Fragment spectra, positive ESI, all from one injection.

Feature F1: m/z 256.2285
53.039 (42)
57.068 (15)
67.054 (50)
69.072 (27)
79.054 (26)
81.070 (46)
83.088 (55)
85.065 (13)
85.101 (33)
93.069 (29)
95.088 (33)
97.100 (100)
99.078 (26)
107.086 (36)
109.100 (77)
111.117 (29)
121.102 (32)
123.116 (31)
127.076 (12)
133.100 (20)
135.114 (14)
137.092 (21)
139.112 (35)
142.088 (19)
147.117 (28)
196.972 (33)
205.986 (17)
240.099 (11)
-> Ion formula probably C15H30NO2+. This scan alone may not settle the call. RT 889 s.

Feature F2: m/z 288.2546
57.070 (6) = C4H9+
70.068 (2)
71.086 (6) = C5H11+
74.060 (10) = C3H8NO+
88.076 (27) = C4H10NO+
90.056 (1)
102.053 (4)
120.067 (9) = C4H10NO3+
128.926 (2)
134.034 (3)
242.248 (41) = C15H32NO+
270.242 (7)
288.255 (100) = precursor
-> Ion C16H34NO3+, likely [M+H]+ of C16H33NO3; structure open. Class: Carboxylic acids and derivatives. Confidence 0.94. RT 894 s.
Ranked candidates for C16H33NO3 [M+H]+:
  2-[dodecyl(2-hydroxyethyl)amino]acetic acid, CCCCCCCCCCCCN(CCO)CC(=O)O (0.25)
  other (0.75)

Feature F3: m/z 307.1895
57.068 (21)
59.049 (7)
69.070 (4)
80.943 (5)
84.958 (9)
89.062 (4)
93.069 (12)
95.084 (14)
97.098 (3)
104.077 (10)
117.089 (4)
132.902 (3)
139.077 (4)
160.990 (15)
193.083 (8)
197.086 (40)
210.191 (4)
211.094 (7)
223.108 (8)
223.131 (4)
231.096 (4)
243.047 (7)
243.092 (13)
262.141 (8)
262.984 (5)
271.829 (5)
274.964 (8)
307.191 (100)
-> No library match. No confident formula. RT 895 s.

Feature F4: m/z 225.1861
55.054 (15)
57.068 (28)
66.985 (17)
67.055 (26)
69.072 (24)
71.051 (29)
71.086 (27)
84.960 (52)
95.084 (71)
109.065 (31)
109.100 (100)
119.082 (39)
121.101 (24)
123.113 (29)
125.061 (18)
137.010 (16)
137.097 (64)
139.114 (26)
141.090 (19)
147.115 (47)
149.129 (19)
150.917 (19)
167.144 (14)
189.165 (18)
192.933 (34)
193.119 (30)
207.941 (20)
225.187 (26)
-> The ion is C14H25O2+. RT 896 s.

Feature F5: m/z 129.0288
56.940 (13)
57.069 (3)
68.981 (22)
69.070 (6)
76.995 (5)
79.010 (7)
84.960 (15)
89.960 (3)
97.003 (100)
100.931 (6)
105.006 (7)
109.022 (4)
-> Reads as inorganic or metal-containing ion. This scan alone may not settle the call. Confidence 0.78. RT 900 s.

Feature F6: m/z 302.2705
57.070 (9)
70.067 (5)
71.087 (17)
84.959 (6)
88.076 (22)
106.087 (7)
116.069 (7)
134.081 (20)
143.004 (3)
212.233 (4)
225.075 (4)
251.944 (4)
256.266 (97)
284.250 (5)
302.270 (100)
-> The ion is C17H36NO3+. This scan alone may not settle the call. RT 901 s.

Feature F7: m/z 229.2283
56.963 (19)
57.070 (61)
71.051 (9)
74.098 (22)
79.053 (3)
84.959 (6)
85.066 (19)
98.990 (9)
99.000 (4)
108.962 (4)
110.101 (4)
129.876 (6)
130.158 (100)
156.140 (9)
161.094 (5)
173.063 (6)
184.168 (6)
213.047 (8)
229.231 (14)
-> The ion is C13H29N2O+. This scan alone may not settle the call. RT 901 s.

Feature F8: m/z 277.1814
57.071 (27) = C4H9+
73.066 (4)
119.047 (5)
142.081 (4)
159.076 (5)
159.116 (9)
163.072 (3)
165.055 (7) = C9H9O3+
177.094 (11)
177.125 (13)
179.108 (8)
185.096 (4)
193.124 (5)
235.170 (100) = C15H23O2+
244.943 (3)
249.183 (6)
277.181 (69) = precursor
-> Ion C17H25O3+, likely [M+H]+ of C17H24O3; structure open. This scan alone may not settle the call. Confidence 0.75. RT 906 s.

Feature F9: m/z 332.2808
55.056 (7)
57.070 (16) = C4H9+
58.065 (9)
59.049 (19) = C3H7O+
63.046 (7)
71.089 (6)
73.066 (8) = C4H9O+
83.086 (28) = C6H11+
89.059 (14)
93.070 (17) = C7H9+
95.085 (67) = C7H11+
97.064 (23) = C6H9O+
107.067 (7)
107.086 (29) = C8H11+
109.102 (47) = C8H13+
119.086 (44) = C9H11+
121.103 (26)
125.097 (13) = C8H13O+
135.117 (100) = C10H15+
136.122 (7)
149.134 (13)
153.128 (52) = C10H17O+
155.105 (5)
191.182 (21)
209.191 (18)
212.237 (9) = C14H30N+
223.059 (5)
256.997 (10)
-> Ion C18H38NO4+, likely [M+NH4]+ of C18H34O4; structure open. Confidence 0.86. RT 907 s.
Ranked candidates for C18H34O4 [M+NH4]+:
  CC(C)CC(C)(C#CC(C)(CC(C)C)OCCO)OCCO (0.29)
  other (0.71)

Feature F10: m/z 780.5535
59.049 (21) = C3H7O+
70.065 (23) = C4H8N+
83.048 (10)
83.061 (10)
86.059 (10) = C4H8NO+
86.097 (21) = C5H12N+
101.061 (14) = C5H9O2+
103.075 (19) = C5H11O2+
133.085 (16)
143.117 (12)
146.983 (44) = C2H5NaO4P+
147.098 (9)
184.074 (38)
184.115 (9)
232.108 (7) = C8H20NNaO3P+
243.120 (8) = C10H20NaO5+
313.191 (10) = C15H31NaO3P+
515.290 (10)
555.312 (8)
575.514 (15)
593.329 (8)
597.490 (63) = C39H65O4+
605.160 (11)
698.685 (16)
721.483 (52)
759.434 (8)
760.221 (8)
780.553 (100) = precursor
-> Ion C42H80NNaO8P+, likely [M+Na]+ of C42H80NO8P; structure open. Class: Glycerophospholipids. Confidence 0.89. RT 907 s.

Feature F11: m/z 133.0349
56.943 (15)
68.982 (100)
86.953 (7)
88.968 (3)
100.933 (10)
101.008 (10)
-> Reads as magnesium adduct ion (MgC3H9O4+). Confidence 0.74. RT 908 s.

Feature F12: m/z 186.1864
57.033 (7) = C3H5O+
57.069 (17) = C4H9+
60.044 (5) = C2H6NO+
68.057 (1)
69.068 (4)
71.087 (3)
74.059 (3)
88.076 (5) = C4H10NO+
89.954 (1)
95.082 (4)
102.088 (2)
116.107 (10) = C6H14NO+
129.012 (1)
186.186 (100) = precursor
-> Ion C11H24NO+, likely [M+H]+ of C11H23NO; structure open. Confidence 0.89. RT 912 s.
Ranked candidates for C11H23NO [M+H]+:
  N-ethylnonanamide, CCCCCCCCC(=O)NCC (0.05)
  N-nonylacetamide, CCCCCCCCCNC(C)=O (0.04)
  N-(6-methyloctyl)acetamide, CCC(C)CCCCCNC(C)=O (in silico) (0.03)
  other (0.88)

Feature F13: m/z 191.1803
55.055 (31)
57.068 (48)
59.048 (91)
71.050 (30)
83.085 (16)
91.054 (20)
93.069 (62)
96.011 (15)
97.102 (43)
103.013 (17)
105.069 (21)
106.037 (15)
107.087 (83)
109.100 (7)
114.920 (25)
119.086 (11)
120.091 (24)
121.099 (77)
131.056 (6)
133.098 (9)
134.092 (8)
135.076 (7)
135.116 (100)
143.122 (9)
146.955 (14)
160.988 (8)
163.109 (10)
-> The ion is C14H23+. Much of the strong signal is not assigned to this ion. RT 913 s.

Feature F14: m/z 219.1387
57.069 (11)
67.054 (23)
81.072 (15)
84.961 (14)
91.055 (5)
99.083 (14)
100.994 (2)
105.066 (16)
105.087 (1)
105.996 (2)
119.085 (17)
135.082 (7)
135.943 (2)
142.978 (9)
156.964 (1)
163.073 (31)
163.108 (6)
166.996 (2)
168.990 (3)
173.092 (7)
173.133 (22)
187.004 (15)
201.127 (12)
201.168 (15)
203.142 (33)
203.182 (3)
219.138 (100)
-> Ion formula probably C14H19O2+. RT 916 s.

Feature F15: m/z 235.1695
57.070 (42) = C4H9+ (piece *C(C)(C)C)
84.961 (3)
105.031 (4)
123.044 (4) = C7H7O2+
123.079 (5)
133.063 (8)
161.096 (1)
177.116 (2)
179.108 (35) = C11H15O2+ (piece *c1cc(C=O)cc(C(C)(C)C)c1O)
216.940 (3)
235.170 (100) = precursor
-> [M+H]+ of C15H22O2, probably 3,5-Ditert-butyl-4-hydroxybenzaldehyde, CC(C)(C)c1cc(C=O)cc(C(C)(C)C)c1O. Confidence 0.86. RT 917 s.
Ranked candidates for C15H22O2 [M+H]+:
  3,5-Ditert-butyl-4-hydroxybenzaldehyde, CC(C)(C)c1cc(C=O)cc(C(C)(C)C)c1O (0.86)
  3,5-Di-tert-butylsalicylaldehyde, CC(C)(C)c1cc(C=O)c(O)c(C(C)(C)C)c1 (0.06)
  other (0.08)

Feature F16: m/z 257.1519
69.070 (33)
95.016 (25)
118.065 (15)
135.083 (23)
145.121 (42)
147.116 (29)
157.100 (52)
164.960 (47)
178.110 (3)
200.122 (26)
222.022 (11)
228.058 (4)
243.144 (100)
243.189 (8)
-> The ion is C15H22NaO2+. Another ion of the same compound would help confirm this. Much of the strong signal is not assigned to this ion. RT 917 s.

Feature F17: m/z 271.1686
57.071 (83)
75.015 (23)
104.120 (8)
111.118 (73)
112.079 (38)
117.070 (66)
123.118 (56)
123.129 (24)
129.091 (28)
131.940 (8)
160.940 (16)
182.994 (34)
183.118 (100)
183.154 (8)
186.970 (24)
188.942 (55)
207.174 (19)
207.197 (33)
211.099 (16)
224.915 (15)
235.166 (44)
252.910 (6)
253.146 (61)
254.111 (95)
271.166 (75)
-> Ion formula probably C16H24NaO2+. Another ion of the same compound would help confirm this. RT 926 s.

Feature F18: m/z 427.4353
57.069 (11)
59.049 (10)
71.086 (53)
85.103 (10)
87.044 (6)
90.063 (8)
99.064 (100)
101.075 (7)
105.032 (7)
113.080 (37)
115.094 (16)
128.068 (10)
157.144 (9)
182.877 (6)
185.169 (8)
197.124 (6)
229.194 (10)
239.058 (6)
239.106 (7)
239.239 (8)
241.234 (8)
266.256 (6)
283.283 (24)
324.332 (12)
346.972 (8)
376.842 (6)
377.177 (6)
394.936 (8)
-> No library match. No confident formula. RT 928 s.

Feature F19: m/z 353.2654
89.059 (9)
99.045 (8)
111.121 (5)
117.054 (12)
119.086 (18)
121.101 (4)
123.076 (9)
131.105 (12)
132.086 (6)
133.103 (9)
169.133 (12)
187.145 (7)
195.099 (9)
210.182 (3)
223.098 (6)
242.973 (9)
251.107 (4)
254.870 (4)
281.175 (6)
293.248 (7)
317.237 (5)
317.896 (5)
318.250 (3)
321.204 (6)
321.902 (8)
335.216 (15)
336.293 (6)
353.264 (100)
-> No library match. No confident formula. RT 929 s.

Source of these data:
Species: Mus musculus
Mass spectrometer: 6545 Q-TOF LC/MS
Study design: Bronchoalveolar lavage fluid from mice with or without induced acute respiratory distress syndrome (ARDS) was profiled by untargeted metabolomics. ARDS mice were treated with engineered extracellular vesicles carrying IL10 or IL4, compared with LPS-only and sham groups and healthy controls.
Material: bronchoalveolar lavage fluid
Extract: chloroform-methanol-water (1:3:1)
Latitude and longitude as deposited: 40.00 N, 83.02 W
Health: healthy
Treatment: untreated
Data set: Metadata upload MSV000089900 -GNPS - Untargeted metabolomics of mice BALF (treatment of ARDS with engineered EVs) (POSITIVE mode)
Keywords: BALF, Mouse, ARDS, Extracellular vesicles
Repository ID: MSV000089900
